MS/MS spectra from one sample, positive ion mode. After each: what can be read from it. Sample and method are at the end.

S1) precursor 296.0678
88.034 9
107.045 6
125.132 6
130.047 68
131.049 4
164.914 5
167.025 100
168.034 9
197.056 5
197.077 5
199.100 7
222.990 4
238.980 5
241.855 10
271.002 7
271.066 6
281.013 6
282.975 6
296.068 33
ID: Losses from the precursor: C5H7NO3 to 167.025. No formula scored well. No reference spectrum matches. Retention time: 1.4 min.

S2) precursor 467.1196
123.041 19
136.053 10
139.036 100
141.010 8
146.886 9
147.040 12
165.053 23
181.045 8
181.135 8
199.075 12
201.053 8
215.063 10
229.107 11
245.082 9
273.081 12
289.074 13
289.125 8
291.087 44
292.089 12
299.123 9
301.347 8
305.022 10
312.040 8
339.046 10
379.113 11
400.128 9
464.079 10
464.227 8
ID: C21H23O12+; most likely C21H22O12 as [M+H]+. No structure assigned. Much of the strong signal is not assigned to this ion. Retention time: 2.3 min.

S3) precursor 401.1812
85.062 4
123.075 14
135.113 11
147.122 5
149.094 10 C10H13O+
150.096 5
151.147 9 C11H19+
159.113 8
161.133 7 C12H17+
163.107 6
165.092 5 C10H13O2+
174.103 5
179.143 4 C12H19O+
181.129 4
187.130 5 C10H19O3+
189.128 8 C13H17O+
191.814 4
203.086 5 C16H11+ (C3H18O9 lost)
205.119 6
207.136 100 C13H19O2+ (C6H10O7 lost)
208.134 7
223.131 17 C13H19O3+ (C6H10O6 lost)
224.135 9
225.116 8
227.097 5
293.165 4
314.083 4
399.132 6
ID: Best ion formula, uncertain: C19H29O9+. Retention time: 2.4 min.

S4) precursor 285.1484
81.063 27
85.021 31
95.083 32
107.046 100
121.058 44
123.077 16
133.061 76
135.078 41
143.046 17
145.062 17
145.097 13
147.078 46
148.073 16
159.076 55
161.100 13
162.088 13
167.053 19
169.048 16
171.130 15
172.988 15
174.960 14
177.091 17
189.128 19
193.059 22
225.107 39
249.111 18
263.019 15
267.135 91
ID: Ion formula C18H21O3+; adduct and structure open. Retention time: 2.7 min.

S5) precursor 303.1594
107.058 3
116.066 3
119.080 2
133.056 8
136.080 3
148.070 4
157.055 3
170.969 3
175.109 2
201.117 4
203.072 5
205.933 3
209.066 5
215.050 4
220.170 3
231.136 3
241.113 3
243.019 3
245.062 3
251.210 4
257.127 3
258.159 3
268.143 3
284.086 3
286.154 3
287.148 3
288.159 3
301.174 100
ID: Best ion formula, uncertain: C18H23O4+. Another ion of the same compound would help confirm this. Much of the strong signal is not assigned to this ion. Retention time: 2.7 min.

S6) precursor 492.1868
107.045 3
113.018 3
121.061 3
133.062 43
134.063 3
147.078 38
148.080 5
149.057 26
150.063 3
151.072 4
165.087 3
177.093 3
253.124 4 C17H17O2+
263.107 16 C18H15O2+
264.115 2
279.135 9 C19H19O2+
281.119 27
282.119 8 C10H20NO8+
297.148 32 C19H21O3+ (C5H9NO7 lost)
298.146 8
299.128 100 C18H19O4+ (C6H11NO6 lost)
300.134 17
315.160 5 C19H23O4+ (C5H7NO6 lost)
316.157 4
318.102 3
321.110 17
327.107 9 C15H19O8+ (C9H11NO2 lost)
336.111 6
ID: Best ion formula, uncertain: C24H30NO10+. Retention time: 2.9 min.

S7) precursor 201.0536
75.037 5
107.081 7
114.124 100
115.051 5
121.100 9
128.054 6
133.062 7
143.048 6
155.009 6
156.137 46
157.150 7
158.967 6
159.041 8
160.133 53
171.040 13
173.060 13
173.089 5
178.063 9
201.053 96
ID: Best ion formula, uncertain: C12H9O3+. A better scan would help confirm this. Much of the strong signal is not assigned to this ion. Retention time: 3.1 min.

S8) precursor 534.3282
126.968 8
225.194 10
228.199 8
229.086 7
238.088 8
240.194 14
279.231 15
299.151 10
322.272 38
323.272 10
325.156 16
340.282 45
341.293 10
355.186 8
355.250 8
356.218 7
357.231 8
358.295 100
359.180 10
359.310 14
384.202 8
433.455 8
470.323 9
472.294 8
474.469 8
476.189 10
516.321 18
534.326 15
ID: Losses from the precursor: C6H8O6 to 358.295. No formula scored well. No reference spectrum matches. Retention time: 3.3 min.

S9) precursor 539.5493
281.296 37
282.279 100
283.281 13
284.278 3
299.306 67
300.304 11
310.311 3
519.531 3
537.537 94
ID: Tentative formulas, best first: C34H71N2O2+ 0.56. Top candidate: [M+H]+ of C34H70N2O2. Under C34H71N2O2+: fragment formulas: 299.306 C18H39N2O+, 282.279 C18H36NO+, 281.296 C18H37N2+. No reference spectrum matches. Retention time: 6.0 min.

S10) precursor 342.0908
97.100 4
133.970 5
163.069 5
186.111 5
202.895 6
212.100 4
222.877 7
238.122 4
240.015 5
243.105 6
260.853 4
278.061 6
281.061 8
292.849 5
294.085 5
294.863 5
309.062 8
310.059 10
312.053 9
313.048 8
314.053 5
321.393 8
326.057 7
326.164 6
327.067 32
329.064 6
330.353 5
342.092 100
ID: Losses from the precursor: CH4S to 294.085. By mass alone: 97.100 C7H13+. No formula scored well. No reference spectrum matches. Retention time: 7.5 min.

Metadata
Source: Homo sapiens
MS platform: maXis
Clinical group: healthy
Material: urine
Data set: DrugMetabolism
